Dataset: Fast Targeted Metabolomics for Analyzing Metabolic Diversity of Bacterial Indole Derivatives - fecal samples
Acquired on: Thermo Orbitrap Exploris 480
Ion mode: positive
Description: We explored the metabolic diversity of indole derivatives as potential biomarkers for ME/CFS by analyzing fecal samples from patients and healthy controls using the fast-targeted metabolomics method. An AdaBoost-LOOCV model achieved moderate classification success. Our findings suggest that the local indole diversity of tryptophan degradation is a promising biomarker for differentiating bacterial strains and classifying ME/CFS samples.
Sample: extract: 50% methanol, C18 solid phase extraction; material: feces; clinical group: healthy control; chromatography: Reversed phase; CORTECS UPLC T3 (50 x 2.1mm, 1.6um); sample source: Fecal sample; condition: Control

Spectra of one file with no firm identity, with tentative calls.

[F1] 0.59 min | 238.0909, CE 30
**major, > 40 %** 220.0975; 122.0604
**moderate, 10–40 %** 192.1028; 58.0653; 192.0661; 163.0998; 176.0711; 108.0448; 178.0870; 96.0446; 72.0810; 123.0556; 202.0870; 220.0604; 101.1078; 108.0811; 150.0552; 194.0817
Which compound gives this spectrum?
Fragments with one fitting formula: 122.0604 C7H8NO+, 108.0811 C7H10N+, 108.0448 C6H6NO+, 96.0446 C5H6NO+, 72.0810 C4H10N+, 58.0653 C3H8N+. No formula scored well. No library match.

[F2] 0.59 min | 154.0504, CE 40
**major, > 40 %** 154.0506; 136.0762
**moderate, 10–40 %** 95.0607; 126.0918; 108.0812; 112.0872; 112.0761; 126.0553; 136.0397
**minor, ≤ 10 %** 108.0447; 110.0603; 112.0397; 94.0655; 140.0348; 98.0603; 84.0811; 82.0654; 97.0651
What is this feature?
Likely formula C7H7NO3 ([M+H]+, ion C7H8NO3+).

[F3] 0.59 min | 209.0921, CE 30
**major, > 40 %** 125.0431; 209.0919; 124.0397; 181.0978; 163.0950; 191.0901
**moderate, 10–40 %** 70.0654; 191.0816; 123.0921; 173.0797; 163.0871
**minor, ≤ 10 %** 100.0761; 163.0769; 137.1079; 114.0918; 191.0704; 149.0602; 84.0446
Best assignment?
Likely formula C10H12N2O3 ([M+H]+, ion C10H13N2O3+).
Fragment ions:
70.0654 = C4H8N+ (C6H5NO3 lost)
84.0446 = C4H6NO+ (C6H7NO2 lost)
100.0761 = C5H10NO+ (C5H3NO2 lost)
123.0921 = C7H11N2+ (C3H2O3 lost)
124.0397 = C6H6NO2+ (C4H7NO lost)
137.1079 = C8H13N2+ (C2O3 lost)
149.0602 = C9H9O2+ (CH4N2O lost)
163.0871 = C9H11N2O+ (CH2O2 lost)
181.0978 = C9H13N2O2+ (CO lost)
191.0816 = C10H11N2O2+ (H2O lost)
209.0919 = C10H13N2O3+ precursor
